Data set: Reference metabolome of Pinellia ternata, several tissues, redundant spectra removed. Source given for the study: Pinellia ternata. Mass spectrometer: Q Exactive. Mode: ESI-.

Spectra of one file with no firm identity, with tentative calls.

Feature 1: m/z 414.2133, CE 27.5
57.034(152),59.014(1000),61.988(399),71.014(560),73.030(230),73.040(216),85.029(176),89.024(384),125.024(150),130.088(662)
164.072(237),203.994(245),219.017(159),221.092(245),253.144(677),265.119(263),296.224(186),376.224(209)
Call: Tentative formulas, best first: C20H32NO8- (score 0.80, explains 75%). Assuming C20H32NO8-: fragments: 296.224 C17H30NO3-, 253.144 C14H21O4-, 164.072 C9H10NO2-, 130.088 C6H12NO2-, 125.024 C6H5O3-, 89.024 C3H5O3-, 85.029 C4H5O2-, 73.030 C3H5O2-, 71.014 C3H3O2-, 59.014 C2H3O2-, 57.034 C3H5O-.

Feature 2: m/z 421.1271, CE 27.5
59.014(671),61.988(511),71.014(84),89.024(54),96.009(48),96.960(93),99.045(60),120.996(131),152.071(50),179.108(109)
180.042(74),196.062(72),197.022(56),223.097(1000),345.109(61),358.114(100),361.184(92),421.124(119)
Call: By mass alone: 99.045 C5H7O2-, 71.014 C3H3O2-, 59.014 C2H3O2-.

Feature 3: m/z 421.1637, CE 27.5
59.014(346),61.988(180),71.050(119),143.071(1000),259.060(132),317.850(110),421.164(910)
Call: By mass alone: 143.071 C7H11O3-, 71.050 C4H7O-, 59.014 C2H3O2-.

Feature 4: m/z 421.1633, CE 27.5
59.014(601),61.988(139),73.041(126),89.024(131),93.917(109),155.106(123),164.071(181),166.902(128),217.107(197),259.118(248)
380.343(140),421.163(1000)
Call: By mass alone: 89.024 C3H5O3-, 73.041 C2H5N2O-, 59.014 C2H3O2-. Commonly read as 89.024 (lactate), though other structures fit.

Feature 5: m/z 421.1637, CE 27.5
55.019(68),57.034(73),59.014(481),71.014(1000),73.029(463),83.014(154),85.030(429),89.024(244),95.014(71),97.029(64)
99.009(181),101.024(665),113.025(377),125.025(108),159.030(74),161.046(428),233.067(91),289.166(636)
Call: Tentative formulas, best first: C18H30O9P- (score 0.78, explains 98%); C19H30ClO8- (score 0.11, explains 98%). Top candidate: [M-H]- of C18H31O9P. Assuming C18H30O9P-: fragments: 289.166 C14H25O6-, 161.046 C6H9O5-, 159.030 C6H7O5-, 125.025 C6H5O3-, 113.025 C5H5O3-, 101.024 C4H5O3-, 99.009 C4H3O3-, 97.029 C5H5O2-, 95.014 C5H3O2-, 89.024 C3H5O3-, 85.030 C4H5O2-, 83.014 C4H3O2-, 73.029 C3H5O2-, 71.014 C3H3O2-, 59.014 C2H3O2-, 57.034 C3H5O-, 55.019 C3H3O-.

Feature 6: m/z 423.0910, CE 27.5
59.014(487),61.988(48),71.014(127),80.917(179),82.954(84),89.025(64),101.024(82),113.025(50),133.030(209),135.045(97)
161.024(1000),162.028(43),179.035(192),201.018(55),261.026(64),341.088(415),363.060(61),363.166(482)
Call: By mass alone: 101.024 C4H5O3-, 89.025 C3H5O3-, 71.014 C3H3O2-, 59.014 C2H3O2-.

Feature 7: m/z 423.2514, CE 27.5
61.988(49),78.959(173) (O3P-),110.985(61) (CH4O4P-),116.928(43),121.023(32),141.124(33),152.996(73) (C3H6O5P-),167.012(70) (C4H8O5P-),239.029(30),255.233(1000) (C16H31O2-)
256.237(107),339.198(56),402.977(39),423.252(275) (C20H40O7P- precursor)
Call: Tentatively CCCCCCCCCCCCCCCC(=O)OCC(O)COP(=O)(O)OC or a related isomer (C20H41O7P, [M-H]-). Class: Glycerophospholipids. (p = 0.54).
Candidates for C20H41O7P [M-H]-, with the chance of each: CCCCCCCCCCCCCCCC(=O)OCC(O)COP(=O)(O)OC 0.54; CCCCCCCCCCCCCCCC(=O)OC(CO)COP(=O)(O)OC (in silico) 0.04; (2-methoxy-3-phosphonooxypropyl) hexadecanoate, CCCCCCCCCCCCCCCC(=O)OCC(COP(=O)(O)O)OC 0.04; something else 0.38

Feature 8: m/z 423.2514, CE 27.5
52.914(22),59.912(24),61.988(22),78.959(116) (O3P-),96.134(21),110.985(59) (CH4O4P-),141.868(48),143.865(52),152.996(30),167.011(65) (C4H8O5P-)
222.255(22),235.043(23),255.233(1000) (C16H31O2-),256.236(85),339.199(29),361.906(24),423.252(158) (C20H40O7P- precursor)
Call: Tentatively CCCCCCCCCCCCCCCC(=O)OCC(O)COP(=O)(O)OC or a related isomer (C20H41O7P, [M-H]-). Class: Glycerophospholipids. (p = 0.54).
Candidates for C20H41O7P [M-H]-, with the chance of each: CCCCCCCCCCCCCCCC(=O)OCC(O)COP(=O)(O)OC 0.54; CCCCCCCCCCCCCCCC(=O)OC(CO)COP(=O)(O)OC (in silico) 0.04; (2-methoxy-3-phosphonooxypropyl) hexadecanoate, CCCCCCCCCCCCCCCC(=O)OCC(COP(=O)(O)O)OC 0.04; something else 0.38
